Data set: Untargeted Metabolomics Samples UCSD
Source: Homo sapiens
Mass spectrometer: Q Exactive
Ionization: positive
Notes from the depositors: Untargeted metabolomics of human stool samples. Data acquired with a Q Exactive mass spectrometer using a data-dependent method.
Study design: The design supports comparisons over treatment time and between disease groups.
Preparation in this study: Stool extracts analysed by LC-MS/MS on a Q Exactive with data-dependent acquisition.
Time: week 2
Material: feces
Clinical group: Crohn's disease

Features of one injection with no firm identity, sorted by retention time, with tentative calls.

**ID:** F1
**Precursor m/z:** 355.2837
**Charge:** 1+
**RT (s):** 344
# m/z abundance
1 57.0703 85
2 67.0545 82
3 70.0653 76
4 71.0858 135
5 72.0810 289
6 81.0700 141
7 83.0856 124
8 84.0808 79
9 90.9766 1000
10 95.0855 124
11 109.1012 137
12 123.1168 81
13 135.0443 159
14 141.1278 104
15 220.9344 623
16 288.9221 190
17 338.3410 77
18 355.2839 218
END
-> Composition C21H39O4+; not identified further. A better scan would help confirm this. Some main peaks are unassigned, so the spectrum may be mixed.

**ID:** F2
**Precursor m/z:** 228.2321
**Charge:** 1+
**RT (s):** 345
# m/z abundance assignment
1 55.0547 15 C4H7+ (C10H23NO lost)
2 57.0703 55 C4H9+ (C10H21NO lost)
3 60.0448 181 C2H6NO+ (C12H24 lost)
4 67.0546 16 C5H7+ (C9H23NO lost)
5 71.0858 20 C5H11+ (C9H19NO lost)
6 81.0700 15 C6H9+ (C8H21NO lost)
7 90.9766 20
8 95.0856 35 C7H11+ (C7H19NO lost)
9 109.1013 34 C8H13+ (C6H17NO lost)
10 116.9518 38
11 117.9596 27
12 118.9675 18
13 119.9752 56
14 145.9545 37
15 163.9403 17
16 163.9650 58
17 175.1483 19
18 228.2322 1000 C14H30NO+ precursor
END
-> Likely formula C14H29NO ([M+H]+, ion C14H30NO+). A better scan would help confirm this.
Chance of each structure for C14H29NO [M+H]+: 0.39 N-dodecylacetamide, CCCCCCCCCCCCNC(C)=O; 0.61 none of these

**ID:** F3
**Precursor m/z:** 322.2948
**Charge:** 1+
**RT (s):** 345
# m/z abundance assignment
1 57.0703 236 C4H9+
2 62.0605 95
3 69.0701 85 C5H9+
4 71.0858 305 C5H11+
5 81.0700 96 C6H9+
6 85.1013 173 C6H13+
7 89.0597 1000
8 90.0632 57
9 95.0856 67 C7H11+
10 107.0703 78 C4H11O3+
11 107.0855 63 C8H11+
12 109.1013 97 C8H13+
13 121.1013 60 C9H13+
14 123.1171 79 C9H15+ (C8H25NO4 lost)
15 133.0860 268
16 151.0966 576 C6H15O4+ (C11H25N lost)
17 281.2587 87
18 305.2686 210 C17H37O4+ (NH3 lost)
END
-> Tentatively 2-[2-(2-undecoxyethoxy)ethoxy]ethanol, CCCCCCCCCCCOCCOCCOCCO or a related isomer (C17H36O4, [M+NH4]+).
Chance of each structure for C17H36O4 [M+NH4]+: 0.69 2-[2-(2-undecoxyethoxy)ethoxy]ethanol, CCCCCCCCCCCOCCOCCOCCO; 0.31 none of these
